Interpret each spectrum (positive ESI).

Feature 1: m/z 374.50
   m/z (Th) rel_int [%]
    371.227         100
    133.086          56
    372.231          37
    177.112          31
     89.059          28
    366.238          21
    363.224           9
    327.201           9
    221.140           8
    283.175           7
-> Reads as siloxane background ion. A better scan would help confirm this. Elutes at 7.4 min.

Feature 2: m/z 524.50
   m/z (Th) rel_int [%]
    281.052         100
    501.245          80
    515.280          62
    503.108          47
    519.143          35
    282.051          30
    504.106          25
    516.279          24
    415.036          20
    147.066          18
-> Reads as siloxane background ion. A better scan would help confirm this. Elutes at 7.4 min.

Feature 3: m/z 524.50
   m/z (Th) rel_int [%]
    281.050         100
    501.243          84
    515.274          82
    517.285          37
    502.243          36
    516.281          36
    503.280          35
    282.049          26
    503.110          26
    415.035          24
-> Reads as siloxane background ion. A better scan would help confirm this. Elutes at 7.4 min.

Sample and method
Sample origin: Homo sapiens
MS platform: TripleTOF 5600+
Study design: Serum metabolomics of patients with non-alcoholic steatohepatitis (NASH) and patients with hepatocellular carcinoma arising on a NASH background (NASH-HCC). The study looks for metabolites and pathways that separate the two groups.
This injection: method: SWATH positive mode; material: serum; clinical group: NASH without carcinoma
Study: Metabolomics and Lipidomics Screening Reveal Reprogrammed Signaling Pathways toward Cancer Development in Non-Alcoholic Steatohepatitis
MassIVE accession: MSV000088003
